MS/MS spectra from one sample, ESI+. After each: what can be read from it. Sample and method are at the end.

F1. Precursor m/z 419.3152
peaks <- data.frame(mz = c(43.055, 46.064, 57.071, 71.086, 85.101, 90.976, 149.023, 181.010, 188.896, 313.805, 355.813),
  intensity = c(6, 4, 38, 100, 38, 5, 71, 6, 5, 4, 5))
Tentative composition C26H43O4+. The call may need more than this one scan.
Peak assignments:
- 43.055 C3H7+
- 57.071 C4H9+
- 71.086 C5H11+
- 85.101 C6H13+
- 149.023 C8H5O3+

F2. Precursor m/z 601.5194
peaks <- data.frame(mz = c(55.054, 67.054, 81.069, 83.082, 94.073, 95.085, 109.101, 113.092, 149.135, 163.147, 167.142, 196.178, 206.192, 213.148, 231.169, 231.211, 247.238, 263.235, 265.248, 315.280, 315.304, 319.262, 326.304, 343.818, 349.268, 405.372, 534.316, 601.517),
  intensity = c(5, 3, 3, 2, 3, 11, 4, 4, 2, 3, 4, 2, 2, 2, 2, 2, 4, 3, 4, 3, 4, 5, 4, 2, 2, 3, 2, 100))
Tentative composition C39H69O4+. The call may need more than this one scan.

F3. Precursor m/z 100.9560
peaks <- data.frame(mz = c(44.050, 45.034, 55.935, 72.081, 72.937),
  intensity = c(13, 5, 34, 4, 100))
Reads as inorganic or metal-containing ion.

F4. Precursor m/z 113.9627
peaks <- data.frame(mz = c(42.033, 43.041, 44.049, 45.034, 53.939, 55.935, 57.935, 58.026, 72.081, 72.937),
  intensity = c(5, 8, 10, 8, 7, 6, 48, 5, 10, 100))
Reads as inorganic or metal-containing ion.

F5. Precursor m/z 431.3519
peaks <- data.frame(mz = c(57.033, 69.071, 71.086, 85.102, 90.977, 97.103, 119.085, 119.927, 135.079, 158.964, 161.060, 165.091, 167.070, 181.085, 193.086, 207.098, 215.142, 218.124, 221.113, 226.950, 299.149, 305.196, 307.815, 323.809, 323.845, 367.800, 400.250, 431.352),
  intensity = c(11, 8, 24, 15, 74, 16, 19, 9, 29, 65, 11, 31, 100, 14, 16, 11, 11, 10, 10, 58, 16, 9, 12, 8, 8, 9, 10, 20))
Fragments with one fitting formula: 165.091 C10H13O2+, 119.085 C9H11+, 71.086 C5H11+, 57.033 C3H5O+.

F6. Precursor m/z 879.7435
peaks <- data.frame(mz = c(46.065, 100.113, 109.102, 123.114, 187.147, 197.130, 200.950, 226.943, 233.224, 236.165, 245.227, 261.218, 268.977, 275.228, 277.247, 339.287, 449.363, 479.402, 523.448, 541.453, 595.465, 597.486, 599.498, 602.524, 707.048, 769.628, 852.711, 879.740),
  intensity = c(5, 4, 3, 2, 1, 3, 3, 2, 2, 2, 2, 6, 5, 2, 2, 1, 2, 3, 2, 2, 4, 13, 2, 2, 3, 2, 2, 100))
C57H99O6+; most likely C57H98O6 as [M+H]+. No structure assigned.

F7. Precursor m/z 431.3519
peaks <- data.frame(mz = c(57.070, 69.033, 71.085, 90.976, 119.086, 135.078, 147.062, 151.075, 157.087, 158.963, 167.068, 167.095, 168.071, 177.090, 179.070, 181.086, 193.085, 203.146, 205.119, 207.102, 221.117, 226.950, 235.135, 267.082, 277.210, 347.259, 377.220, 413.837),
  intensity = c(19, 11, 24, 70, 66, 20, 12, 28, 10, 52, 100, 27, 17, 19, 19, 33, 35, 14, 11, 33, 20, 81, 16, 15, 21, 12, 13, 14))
Fragments with one fitting formula: 151.075 C9H11O2+, 119.086 C9H11+, 71.085 C5H11+, 57.070 C4H9+.

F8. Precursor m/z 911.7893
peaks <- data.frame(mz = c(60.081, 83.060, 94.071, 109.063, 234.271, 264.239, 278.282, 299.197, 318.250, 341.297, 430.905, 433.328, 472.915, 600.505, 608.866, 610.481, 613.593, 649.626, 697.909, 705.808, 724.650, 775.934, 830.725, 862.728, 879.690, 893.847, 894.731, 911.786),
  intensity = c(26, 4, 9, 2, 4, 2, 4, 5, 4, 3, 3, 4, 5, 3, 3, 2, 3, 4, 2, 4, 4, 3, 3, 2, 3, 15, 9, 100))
Fragments with one fitting formula: 83.060 C4H7N2+, 60.081 C3H10N+.

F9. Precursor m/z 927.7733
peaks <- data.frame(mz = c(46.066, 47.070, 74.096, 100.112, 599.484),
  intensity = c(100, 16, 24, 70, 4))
Fragments with one fitting formula: 100.112 C6H14N+, 74.096 C4H12N+.

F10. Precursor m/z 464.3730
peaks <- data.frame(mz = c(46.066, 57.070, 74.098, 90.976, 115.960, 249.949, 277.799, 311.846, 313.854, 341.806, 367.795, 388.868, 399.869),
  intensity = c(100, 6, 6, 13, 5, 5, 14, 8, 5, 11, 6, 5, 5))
Tentative composition C28H50NO4+.
Peak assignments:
- 46.066 C2H8N+
- 57.070 C4H9+

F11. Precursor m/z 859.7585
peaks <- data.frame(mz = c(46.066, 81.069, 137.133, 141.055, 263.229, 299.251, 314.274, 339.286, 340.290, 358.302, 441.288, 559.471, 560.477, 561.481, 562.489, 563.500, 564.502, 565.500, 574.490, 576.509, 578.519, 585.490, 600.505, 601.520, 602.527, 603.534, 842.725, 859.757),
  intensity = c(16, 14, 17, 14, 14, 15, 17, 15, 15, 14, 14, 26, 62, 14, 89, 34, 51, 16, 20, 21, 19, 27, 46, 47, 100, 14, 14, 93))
Fragments with one fitting formula: 141.055 C7H9O3+, 81.069 C6H9+, 46.066 C2H8N+.

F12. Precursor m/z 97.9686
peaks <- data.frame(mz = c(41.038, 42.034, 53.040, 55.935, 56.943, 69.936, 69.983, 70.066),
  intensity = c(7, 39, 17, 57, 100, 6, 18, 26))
Reads as inorganic or metal-containing ion.

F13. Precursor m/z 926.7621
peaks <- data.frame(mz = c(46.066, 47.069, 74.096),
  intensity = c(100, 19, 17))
Fragments with one fitting formula: 74.096 C4H12N+, 46.066 C2H8N+.

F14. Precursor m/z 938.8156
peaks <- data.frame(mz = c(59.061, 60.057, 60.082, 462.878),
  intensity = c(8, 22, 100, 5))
Tentative composition C60H108NO6+.

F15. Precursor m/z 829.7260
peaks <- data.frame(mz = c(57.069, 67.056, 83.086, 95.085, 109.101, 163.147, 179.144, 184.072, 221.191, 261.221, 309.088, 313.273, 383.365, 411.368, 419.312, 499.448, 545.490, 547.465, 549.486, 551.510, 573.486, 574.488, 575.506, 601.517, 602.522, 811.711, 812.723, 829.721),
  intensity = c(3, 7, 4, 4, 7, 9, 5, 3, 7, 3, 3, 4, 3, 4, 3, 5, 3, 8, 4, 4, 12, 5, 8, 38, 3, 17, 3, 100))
Fragments with one fitting formula: 109.101 C8H13+, 95.085 C7H11+, 83.086 C6H11+, 57.069 C4H9+.

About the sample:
Organism or sample type: Homo sapiens
Mass spectrometer: 6545 Q-TOF LC/MS
Project: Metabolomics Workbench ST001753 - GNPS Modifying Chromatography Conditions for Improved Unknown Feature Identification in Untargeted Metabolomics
